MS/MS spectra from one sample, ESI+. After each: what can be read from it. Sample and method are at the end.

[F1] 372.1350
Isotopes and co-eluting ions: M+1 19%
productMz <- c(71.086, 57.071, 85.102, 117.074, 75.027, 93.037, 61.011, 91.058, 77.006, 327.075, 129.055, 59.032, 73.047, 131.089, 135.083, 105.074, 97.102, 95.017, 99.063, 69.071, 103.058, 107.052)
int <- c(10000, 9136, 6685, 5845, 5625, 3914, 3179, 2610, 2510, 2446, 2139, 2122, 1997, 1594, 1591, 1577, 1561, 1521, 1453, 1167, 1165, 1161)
Fragments with one fitting formula: 129.055 C6H9O3+, 97.102 C7H13+, 85.102 C6H13+. RT = 15.0 min Collision energy 30.

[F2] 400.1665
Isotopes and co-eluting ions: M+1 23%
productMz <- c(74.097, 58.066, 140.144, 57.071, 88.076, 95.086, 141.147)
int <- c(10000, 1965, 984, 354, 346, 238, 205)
Formula candidates: C22H27NO4P+ (score 0.39, explains 56%). Fragments with one fitting formula: 140.144 C9H18N+, 74.097 C4H12N+. RT = 15.0 min Collision energy 30.

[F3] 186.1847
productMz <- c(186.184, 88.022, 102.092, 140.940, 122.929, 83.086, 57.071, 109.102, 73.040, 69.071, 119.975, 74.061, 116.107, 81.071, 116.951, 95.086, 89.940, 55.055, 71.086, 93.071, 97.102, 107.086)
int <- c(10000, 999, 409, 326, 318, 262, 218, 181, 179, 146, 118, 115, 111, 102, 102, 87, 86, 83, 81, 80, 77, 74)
Fragments with one fitting formula: 102.092 C5H12NO+, 97.102 C7H13+, 83.086 C6H11+. RT = 15.0 min Collision energy 30.

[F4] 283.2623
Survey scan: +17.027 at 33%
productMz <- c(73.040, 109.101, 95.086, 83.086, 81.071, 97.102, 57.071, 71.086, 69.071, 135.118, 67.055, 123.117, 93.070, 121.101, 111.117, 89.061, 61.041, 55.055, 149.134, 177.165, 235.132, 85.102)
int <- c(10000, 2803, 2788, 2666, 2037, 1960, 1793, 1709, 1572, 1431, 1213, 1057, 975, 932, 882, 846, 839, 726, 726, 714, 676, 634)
C18H35O2+; most likely C18H34O2 as [M+H]+. No structure assigned. RT = 15.0 min Collision energy 30.

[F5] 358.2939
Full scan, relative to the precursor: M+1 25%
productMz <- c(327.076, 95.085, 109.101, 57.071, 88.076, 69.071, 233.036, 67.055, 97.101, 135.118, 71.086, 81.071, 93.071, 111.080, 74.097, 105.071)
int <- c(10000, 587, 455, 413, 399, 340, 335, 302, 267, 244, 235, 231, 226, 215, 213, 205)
C20H40NO4+; most likely C20H36O4 as [M+NH4]+. No structure assigned. Some main peaks are unassigned, so the spectrum may be mixed. RT = 15.0 min Collision energy 30.

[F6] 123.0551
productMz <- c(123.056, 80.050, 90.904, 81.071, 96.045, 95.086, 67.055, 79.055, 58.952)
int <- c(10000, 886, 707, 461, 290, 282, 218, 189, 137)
[M+H]+ of C6H6N2O, probably Nicotinamide, NC(=O)c1cccnc1. RT = 15.0 min Collision energy 30.

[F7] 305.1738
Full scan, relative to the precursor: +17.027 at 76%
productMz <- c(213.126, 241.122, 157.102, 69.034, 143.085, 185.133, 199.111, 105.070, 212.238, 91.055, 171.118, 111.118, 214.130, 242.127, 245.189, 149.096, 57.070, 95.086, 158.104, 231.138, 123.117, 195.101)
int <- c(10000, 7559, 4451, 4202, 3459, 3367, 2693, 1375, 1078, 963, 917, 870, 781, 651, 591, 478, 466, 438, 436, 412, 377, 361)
The ion is C18H25O4+. RT = 15.0 min Collision energy 30.

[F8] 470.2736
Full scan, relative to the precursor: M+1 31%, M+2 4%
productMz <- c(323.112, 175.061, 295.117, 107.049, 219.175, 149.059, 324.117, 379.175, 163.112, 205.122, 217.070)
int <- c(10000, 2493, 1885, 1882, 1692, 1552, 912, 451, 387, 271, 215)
Tentative composition C24H40NO8+. Some main peaks are unassigned, so the spectrum may be mixed. RT = 15.1 min Collision energy 30.

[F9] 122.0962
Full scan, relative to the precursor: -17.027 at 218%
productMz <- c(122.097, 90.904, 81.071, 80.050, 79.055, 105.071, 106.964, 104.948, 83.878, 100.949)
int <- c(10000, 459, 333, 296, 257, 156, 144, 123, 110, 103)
The ion is C8H12N+. RT = 15.1 min Collision energy 30.

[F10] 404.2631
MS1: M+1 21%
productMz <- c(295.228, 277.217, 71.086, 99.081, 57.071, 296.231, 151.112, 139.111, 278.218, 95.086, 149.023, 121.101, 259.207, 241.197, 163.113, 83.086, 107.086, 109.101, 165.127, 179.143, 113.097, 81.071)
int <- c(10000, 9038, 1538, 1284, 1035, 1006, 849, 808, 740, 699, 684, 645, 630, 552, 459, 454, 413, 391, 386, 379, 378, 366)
Tentative composition C20H38NO7+. This spectrum alone may not be enough to confirm it. RT = 15.1 min Collision energy 30.

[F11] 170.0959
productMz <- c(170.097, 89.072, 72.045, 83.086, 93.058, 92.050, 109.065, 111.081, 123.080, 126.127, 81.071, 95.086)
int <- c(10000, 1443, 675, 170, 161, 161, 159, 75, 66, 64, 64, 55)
The ion is C12H12N+. RT = 15.1 min Collision energy 30.

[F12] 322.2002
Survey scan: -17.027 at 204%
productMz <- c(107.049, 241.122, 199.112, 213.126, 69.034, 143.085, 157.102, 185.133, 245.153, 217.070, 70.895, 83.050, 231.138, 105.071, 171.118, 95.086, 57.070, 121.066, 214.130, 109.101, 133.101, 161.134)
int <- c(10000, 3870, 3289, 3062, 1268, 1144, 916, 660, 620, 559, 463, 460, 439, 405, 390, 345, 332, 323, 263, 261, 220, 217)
C18H28NO4+; most likely C18H24O4 as [M+NH4]+. No structure assigned. RT = 15.1 min Collision energy 30.

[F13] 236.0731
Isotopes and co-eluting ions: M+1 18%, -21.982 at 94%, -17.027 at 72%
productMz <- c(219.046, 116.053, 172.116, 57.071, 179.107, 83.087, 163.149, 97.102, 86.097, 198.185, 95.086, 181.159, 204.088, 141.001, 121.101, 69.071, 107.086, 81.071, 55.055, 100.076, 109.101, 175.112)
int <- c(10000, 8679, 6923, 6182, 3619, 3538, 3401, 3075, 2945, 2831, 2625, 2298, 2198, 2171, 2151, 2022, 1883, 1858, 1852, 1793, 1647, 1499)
Tentative composition C12H14NO2S+. RT = 15.1 min Collision energy 30.

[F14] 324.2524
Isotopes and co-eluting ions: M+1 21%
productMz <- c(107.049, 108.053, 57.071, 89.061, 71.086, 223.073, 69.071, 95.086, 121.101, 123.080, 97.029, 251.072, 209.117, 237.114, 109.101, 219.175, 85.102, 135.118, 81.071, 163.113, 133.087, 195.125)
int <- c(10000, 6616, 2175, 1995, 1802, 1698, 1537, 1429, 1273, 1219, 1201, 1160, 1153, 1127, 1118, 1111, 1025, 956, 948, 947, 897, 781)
C19H34NO3+; most likely C19H30O3 as [M+NH4]+. No structure assigned. RT = 15.1 min Collision energy 30.

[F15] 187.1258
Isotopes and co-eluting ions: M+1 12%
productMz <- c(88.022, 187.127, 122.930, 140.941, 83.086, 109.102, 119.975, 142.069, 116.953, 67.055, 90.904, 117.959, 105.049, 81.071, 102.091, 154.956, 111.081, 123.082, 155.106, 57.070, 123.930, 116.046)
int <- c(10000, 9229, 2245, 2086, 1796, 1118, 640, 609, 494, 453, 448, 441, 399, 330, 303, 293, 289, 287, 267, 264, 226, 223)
Tentatively 3-cyclohexyl-1,1-dimethylthiourea, CN(C)C(=S)NC1CCCCC1 (C9H18N2S, [M+H]+). RT = 15.1 min Collision energy 30.
Possible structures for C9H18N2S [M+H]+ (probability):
3-cyclohexyl-1,1-dimethylthiourea, CN(C)C(=S)NC1CCCCC1 61%
something else 39%

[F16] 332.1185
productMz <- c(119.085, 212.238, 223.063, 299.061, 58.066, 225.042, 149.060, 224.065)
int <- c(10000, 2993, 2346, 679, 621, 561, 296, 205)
Likely siloxane background ion. The spectrum may be mixed. RT = 15.1 min Collision energy 30.

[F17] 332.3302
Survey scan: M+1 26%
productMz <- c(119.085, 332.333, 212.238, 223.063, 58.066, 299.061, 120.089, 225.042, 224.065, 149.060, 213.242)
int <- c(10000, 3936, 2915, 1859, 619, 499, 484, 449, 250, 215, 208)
[M]+ of C23H42N; probably dodecyl-[(4-ethylphenyl)methyl]-dimethylazanium, CCCCCCCCCCCC[N+](C)(C)Cc1ccc(CC)cc1 or a near isomer. RT = 15.1 min Collision energy 30.
Possible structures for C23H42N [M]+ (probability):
dodecyl-[(4-ethylphenyl)methyl]-dimethylazanium, CCCCCCCCCCCC[N+](C)(C)Cc1ccc(CC)cc1 71%
something else 29%

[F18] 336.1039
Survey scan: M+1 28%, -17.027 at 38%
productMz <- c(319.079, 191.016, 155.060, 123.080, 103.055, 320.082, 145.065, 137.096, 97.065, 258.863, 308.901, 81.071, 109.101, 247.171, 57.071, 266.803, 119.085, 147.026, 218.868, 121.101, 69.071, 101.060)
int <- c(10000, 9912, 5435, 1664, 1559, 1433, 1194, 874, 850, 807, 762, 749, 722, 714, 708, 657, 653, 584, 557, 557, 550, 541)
C20H18NO2S+; most likely C20H14O2S as [M+NH4]+. No structure assigned. RT = 15.1 min Collision energy 30.

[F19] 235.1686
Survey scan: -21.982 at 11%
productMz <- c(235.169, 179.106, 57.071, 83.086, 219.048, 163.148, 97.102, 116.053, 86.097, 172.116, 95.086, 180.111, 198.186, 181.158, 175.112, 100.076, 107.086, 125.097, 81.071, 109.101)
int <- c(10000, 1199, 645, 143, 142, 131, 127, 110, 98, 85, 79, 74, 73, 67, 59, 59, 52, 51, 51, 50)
The ion is C15H23O2+. This scan alone may not settle the call. RT = 15.1 min Collision energy 30.

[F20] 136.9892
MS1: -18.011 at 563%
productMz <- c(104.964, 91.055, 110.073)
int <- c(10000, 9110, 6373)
Probably not a sample metabolite as such: iron adduct ion, FeC2H9O3+. This scan alone may not settle the call. RT = 15.1 min Collision energy 30.

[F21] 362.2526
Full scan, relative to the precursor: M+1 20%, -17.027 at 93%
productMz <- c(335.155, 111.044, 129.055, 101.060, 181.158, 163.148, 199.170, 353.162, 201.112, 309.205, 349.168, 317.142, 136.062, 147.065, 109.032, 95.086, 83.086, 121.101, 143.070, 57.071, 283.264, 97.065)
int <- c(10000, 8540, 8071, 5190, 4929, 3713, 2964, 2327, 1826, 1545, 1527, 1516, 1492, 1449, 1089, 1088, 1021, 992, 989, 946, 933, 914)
C18H36NO6+; most likely C18H32O6 as [M+NH4]+. No structure assigned. RT = 15.1 min Collision energy 30.
Possible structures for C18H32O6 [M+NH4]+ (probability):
O=C(O)CCCCCCCCCCCOC(=O)CCCCC(=O)O (in silico) 9%
CCCCCCCCCCC(OC(=O)CCCCC(=O)O)C(=O)O (in silico) 3%
something else 88%

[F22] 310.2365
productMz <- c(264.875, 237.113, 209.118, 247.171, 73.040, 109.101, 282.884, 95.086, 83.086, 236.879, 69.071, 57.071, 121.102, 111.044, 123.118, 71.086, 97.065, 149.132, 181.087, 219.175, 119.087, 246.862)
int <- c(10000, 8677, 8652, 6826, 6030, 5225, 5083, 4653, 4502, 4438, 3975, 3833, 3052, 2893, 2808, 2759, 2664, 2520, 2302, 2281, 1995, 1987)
Tentative composition C18H32NO3+. This scan alone may not settle the call. RT = 15.1 min Collision energy 30.

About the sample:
Organism: Homo sapiens
Instrument: Agilent 6545 QTOF
Extract: 80% methanol
Strain: MDA-MB-231
Material: breast cancer cells
Genotype: control (empty vector)
Sample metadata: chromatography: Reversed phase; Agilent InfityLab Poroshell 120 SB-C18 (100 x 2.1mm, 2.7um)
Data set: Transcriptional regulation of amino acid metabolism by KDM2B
